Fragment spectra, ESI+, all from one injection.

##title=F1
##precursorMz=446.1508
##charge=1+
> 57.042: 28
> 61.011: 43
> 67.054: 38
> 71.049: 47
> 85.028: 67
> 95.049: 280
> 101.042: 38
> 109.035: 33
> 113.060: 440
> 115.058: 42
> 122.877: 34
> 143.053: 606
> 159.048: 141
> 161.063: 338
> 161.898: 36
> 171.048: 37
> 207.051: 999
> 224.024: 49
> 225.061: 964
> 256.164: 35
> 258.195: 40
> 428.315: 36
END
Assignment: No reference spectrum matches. Formula: undetermined. Fragments with one fitting formula: 113.060 C6H9O2+, 85.028 C4H5O2+. Elutes at 64 s.

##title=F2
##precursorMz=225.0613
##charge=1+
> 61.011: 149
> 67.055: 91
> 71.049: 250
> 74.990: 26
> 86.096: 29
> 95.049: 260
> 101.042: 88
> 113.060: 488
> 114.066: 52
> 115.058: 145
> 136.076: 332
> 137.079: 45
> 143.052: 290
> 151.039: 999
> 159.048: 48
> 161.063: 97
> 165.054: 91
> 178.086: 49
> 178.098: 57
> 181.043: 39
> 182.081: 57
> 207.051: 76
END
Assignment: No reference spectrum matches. Formula: undetermined. Fragments with one fitting formula: 114.066 C4H8N3O+. Elutes at 66 s.

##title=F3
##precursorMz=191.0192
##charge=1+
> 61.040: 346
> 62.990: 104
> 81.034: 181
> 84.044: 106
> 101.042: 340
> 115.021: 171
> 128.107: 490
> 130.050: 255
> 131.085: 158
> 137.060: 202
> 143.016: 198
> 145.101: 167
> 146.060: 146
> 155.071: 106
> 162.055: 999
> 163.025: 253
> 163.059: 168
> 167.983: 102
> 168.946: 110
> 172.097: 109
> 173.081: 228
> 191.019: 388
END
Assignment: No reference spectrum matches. Formula: undetermined. Mass differences fit CO to 163.025, CH4S to 143.016. Elutes at 66 s.

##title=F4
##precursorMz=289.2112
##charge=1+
> 60.081: 167 "C3H10N+"
> 61.040: 290
> 84.044: 72 "C4H6NO+"
> 84.081: 589 "C5H10N+"
> 85.028: 778 "C4H5O2+"
> 85.065: 999 "C5H9O+"
> 86.097: 217 "C5H12N+"
> 99.081: 152 "C6H11O+"
> 100.112: 69 "C6H14N+"
> 122.027: 261
> 127.039: 329 "C6H7O3+"
> 127.075: 640 "C7H11O2+"
> 128.079: 79
> 130.050: 146 "C5H8NO3+"
> 130.086: 446 "C6H12NO2+"
> 144.102: 156 "C7H14NO2+"
> 183.114: 82
> 229.106: 86
> 229.144: 152 "C12H21O4+ (C2H8N2 lost)"
> 229.191: 348 "C12H25N2O2+ (C2H4O2 lost)"
> 247.049: 87
> 289.212: 408 "C14H29N2O4+ precursor"
END
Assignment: Best ion formula, uncertain: C14H29N2O4+. Elutes at 68 s.

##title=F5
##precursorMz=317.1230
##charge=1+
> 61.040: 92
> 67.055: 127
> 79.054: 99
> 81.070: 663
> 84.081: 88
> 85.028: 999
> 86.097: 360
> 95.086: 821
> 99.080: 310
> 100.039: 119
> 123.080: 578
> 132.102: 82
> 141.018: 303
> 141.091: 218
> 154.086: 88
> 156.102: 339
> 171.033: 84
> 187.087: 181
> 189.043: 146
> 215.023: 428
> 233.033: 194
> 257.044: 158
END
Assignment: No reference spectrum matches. Formula: undetermined. Mass differences fit C6H8O6 to 141.091. Fragments with one fitting formula: 156.102 C8H14NO2+, 154.086 C8H12NO2+, 141.091 C8H13O2+, 132.102 C6H14NO2+, 123.080 C8H11O+, 100.039 C4H6NO2+, 99.080 C6H11O+, 95.086 C7H11+, 86.097 C5H12N+, 85.028 C4H5O2+, 84.081 C5H10N+, 81.070 C6H9+, 79.054 C6H7+, 67.055 C5H7+. Elutes at 70 s.

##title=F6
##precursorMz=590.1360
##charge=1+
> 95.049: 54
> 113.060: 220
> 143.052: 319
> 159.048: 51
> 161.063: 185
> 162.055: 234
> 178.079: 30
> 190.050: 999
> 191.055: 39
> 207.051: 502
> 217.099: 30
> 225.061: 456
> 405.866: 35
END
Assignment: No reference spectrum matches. Candidate ion formulas, none certain: C31H23F3N3O4S+ 0.36. Fragments with one fitting formula: 113.060 C6H9O2+, 95.049 C6H7O+. Elutes at 71 s.

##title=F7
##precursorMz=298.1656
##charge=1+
> 60.081: 138 "C3H10N+"
> 61.040: 334
> 85.028: 999 "C4H5O2+"
> 86.032: 285
> 107.049: 68 "C7H7O+"
> 120.081: 126 "C8H10N+"
> 121.085: 57
> 130.998: 72 "C4H3O5+"
> 136.062: 486
> 137.059: 263 "C8H9O2+"
> 144.102: 63 "C7H14NO2+"
> 155.070: 858 "C8H11O3+"
> 158.994: 62
> 177.004: 226
> 192.102: 63 "C11H14NO2+"
> 207.976: 57
> 234.077: 56
> 234.987: 63
> 235.969: 76
> 252.997: 158
> 280.991: 98
> 298.164: 708 "C15H24NO5+ precursor"
END
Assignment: Likely formula C15H23NO5 ([M+H]+, ion C15H24NO5+). This scan alone may not settle the call. Elutes at 74 s.

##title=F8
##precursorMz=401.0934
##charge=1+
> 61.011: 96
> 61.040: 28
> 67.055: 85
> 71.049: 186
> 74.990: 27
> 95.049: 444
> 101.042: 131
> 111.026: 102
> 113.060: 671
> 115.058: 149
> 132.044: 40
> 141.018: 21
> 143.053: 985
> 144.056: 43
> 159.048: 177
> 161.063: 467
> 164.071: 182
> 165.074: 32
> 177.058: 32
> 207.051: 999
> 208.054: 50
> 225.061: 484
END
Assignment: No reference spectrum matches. Formula: undetermined. Mass differences fit C6H8O6 to 225.061. Fragments with one fitting formula: 113.060 C6H9O2+, 95.049 C6H7O+, 71.049 C4H7O+, 67.055 C5H7+. Elutes at 75 s.

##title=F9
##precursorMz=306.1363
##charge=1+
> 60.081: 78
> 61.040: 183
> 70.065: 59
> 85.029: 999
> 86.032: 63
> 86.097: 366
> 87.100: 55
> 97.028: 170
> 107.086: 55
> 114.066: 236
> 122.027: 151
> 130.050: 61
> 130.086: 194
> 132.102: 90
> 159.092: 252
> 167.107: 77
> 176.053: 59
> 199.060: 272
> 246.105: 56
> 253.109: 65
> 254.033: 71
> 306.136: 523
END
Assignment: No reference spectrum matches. Formula: undetermined. Fragments with one fitting formula: 167.107 C10H15O2+, 159.092 C10H11N2+, 132.102 C6H14NO2+, 130.086 C6H12NO2+, 130.050 C5H8NO3+, 114.066 C4H8N3O+, 107.086 C8H11+, 97.028 C5H5O2+, 86.097 C5H12N+, 85.029 C4H5O2+, 70.065 C4H8N+, 60.081 C3H10N+. Elutes at 77 s.

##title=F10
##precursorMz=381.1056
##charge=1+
> 60.081: 27
> 85.029: 54 "C4H5O2+"
> 113.042: 115
> 127.075: 22
> 144.102: 28
> 155.053: 27
> 202.047: 999 "C9H9NNaO3+"
> 203.051: 44
> 257.085: 42
> 316.158: 151
> 317.161: 40
END
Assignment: The ion is C18H18N2NaO6+. This scan alone may not settle the call. Elutes at 79 s.

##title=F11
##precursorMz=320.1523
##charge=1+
> 60.081: 152 "C3H10N+"
> 61.011: 442 "C2H5S+"
> 85.028: 669 "C4H5O2+"
> 105.034: 124 "C7H5O+"
> 111.044: 425 "C6H7O2+"
> 114.066: 114
> 118.065: 108 "C8H8N+"
> 120.080: 99 "C8H10N+"
> 127.050: 102
> 129.055: 64 "C6H9O3+"
> 130.050: 68 "C5H8NO3+"
> 131.053: 204 "C6H11OS+"
> 143.070: 193 "C7H11O3+"
> 144.101: 98 "C7H14NO2+"
> 159.047: 305 "C7H11O2S+"
> 210.044: 139
> 213.077: 97
> 236.023: 107
> 254.033: 177
> 261.079: 78 "C11H17O5S+ (C3H9N lost)"
> 274.118: 64
> 320.153: 999 "C14H26NO5S+ precursor"
END
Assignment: Likely formula C14H25NO5S ([M+H]+, ion C14H26NO5S+). Elutes at 83 s.
Ranked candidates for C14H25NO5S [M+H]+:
  0.11 C[N+](C)(C)CC(CC(=O)[O-])OC(=O)CCCSCCC=O (in silico)
  0.89 none of these

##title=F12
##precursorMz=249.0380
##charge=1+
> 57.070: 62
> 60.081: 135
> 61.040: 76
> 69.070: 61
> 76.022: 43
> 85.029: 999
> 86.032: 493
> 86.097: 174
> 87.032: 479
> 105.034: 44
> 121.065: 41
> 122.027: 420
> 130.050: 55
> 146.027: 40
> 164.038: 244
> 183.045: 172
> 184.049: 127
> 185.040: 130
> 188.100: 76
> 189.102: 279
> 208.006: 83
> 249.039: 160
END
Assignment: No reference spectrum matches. Formula: undetermined. Fragments with one fitting formula: 130.050 C5H8NO3+, 85.029 C4H5O2+. Elutes at 86 s.

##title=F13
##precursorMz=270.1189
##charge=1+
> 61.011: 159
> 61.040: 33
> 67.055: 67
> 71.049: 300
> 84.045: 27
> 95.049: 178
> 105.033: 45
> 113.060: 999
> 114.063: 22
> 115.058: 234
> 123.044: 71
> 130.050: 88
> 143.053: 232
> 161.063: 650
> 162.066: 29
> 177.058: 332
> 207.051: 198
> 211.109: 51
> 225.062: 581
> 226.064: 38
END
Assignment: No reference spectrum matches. Formula: undetermined. Mass differences fit C2H7N to 225.062. Fragments with one fitting formula: 71.049 C4H7O+, 67.055 C5H7+. Elutes at 86 s.

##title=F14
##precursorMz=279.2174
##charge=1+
> 72.045: 26
> 100.076: 586 "C5H10NO+"
> 114.066: 43 "C4H8N3O+"
> 163.123: 999 "C10H15N2+"
> 164.127: 58
> 220.144: 22
> 221.129: 54
> 279.217: 404 "C15H27N4O+ precursor"
END
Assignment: Best ion formula, uncertain: C15H27N4O+. Elutes at 92 s.

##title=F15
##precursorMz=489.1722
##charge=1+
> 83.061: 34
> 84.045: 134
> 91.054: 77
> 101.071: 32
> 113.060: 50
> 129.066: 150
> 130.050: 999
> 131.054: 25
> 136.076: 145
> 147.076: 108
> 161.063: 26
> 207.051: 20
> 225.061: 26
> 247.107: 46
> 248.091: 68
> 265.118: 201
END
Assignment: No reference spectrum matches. Formula: undetermined. Fragments with one fitting formula: 147.076 C5H11N2O3+, 136.076 C8H10NO+, 130.050 C5H8NO3+, 129.066 C5H9N2O2+, 91.054 C7H7+, 84.045 C4H6NO+. Elutes at 93 s.

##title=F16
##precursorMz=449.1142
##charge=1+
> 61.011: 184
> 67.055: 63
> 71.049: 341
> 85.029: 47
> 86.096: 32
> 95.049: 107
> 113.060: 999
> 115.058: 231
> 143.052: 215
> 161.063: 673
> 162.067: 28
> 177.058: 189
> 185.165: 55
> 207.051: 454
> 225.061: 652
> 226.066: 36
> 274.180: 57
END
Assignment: The ion at 225.061 would be the monomer if this is a proton-bound dimer. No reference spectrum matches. Formula: undetermined. Fragments with one fitting formula: 113.060 C6H9O2+, 95.049 C6H7O+, 71.049 C4H7O+, 67.055 C5H7+. Elutes at 93 s.

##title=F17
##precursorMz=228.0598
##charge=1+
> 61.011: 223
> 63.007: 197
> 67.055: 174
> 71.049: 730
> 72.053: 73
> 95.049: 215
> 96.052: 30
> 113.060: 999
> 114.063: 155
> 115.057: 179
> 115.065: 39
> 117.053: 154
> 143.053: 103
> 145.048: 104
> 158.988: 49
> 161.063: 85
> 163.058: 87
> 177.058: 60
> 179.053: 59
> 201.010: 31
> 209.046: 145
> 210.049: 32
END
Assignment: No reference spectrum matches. Formula: undetermined. Fragments with one fitting formula: 71.049 C4H7O+. Elutes at 93 s.

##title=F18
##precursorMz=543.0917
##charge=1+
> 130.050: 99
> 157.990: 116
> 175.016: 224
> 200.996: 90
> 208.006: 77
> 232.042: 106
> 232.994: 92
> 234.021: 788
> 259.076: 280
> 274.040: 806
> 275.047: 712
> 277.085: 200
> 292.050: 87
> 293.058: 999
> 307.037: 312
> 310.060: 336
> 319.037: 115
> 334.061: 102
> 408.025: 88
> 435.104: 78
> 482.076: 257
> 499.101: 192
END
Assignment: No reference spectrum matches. Candidate ion formulas, none certain: C21H23N2O13S+ 0.08. Mass differences fit CO2 to 499.101. Fragments with one fitting formula: 130.050 C5H8NO3+. Elutes at 94 s.

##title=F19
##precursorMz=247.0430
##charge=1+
> 57.070: 21
> 60.081: 78
> 83.061: 30
> 84.044: 287
> 85.028: 999 "C4H5O2+"
> 85.065: 34
> 86.032: 60
> 91.054: 179 "C7H7+"
> 102.055: 44
> 125.040: 20
> 129.066: 43
> 130.050: 283
> 136.076: 355
> 144.102: 26
> 169.029: 30
> 183.045: 418 "C7H12NaO2S+ (CH4OS lost)"
> 184.051: 29
> 187.096: 160
> 188.100: 22
> 247.043: 185 "C8H16NaO3S2+ precursor"
END
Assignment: Likely formula C8H16O3S2 ([M+Na]+, ion C8H16NaO3S2+). Another ion of the same compound would help confirm this. Elutes at 98 s.

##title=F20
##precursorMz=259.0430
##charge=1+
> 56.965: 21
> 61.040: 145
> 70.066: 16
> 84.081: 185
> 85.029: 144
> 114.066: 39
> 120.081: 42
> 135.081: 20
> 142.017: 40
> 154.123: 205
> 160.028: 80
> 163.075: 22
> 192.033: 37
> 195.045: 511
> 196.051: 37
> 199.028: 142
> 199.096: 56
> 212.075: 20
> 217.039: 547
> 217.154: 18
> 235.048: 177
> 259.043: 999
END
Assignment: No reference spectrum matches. Formula: undetermined. Fragments with one fitting formula: 85.029 C4H5O2+. Elutes at 100 s.

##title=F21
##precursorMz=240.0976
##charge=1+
> 70.065: 330 "C4H8N+"
> 89.060: 274 "C4H9O2+"
> 93.070: 146 "C7H9+"
> 105.033: 999 "C7H5O+"
> 113.042: 365
> 114.066: 282 "C4H8N3O+"
> 115.038: 403
> 127.057: 158
> 129.054: 178
> 140.046: 179 "C5H6N3O2+"
> 157.048: 122 "C5H7N3O3+•"
> 165.102: 146 "C9H13N2O+ (CHNO3 lost)"
> 173.063: 575
> 174.067: 129
> 175.058: 500
> 179.036: 223
> 180.066: 208 "C9H10NO3+ (CH4N2O lost)"
> 194.093: 370 "C9H12N3O2+ (CH2O2 lost)"
> 194.118: 117
> 217.039: 294
> 221.046: 388
> 240.097: 353 "C10H14N3O4+ precursor"
END
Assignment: Best ion formula, uncertain: C10H14N3O4+. Elutes at 100 s.

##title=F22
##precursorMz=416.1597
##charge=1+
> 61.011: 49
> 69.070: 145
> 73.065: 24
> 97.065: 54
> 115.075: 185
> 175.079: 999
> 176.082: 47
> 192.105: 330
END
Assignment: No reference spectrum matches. Formula: undetermined. Fragments with one fitting formula: 115.075 C6H11O2+, 97.065 C6H9O+, 69.070 C5H9+. Elutes at 102 s.

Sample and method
Source: Homo sapiens
Instrument: Q Exactive
Sample: material: urine; method: C18 RP-UHPLC, positive mode, Q Exactive; clinical group: no diabetes, overweight
Dataset: IIN - Seed Urine Data
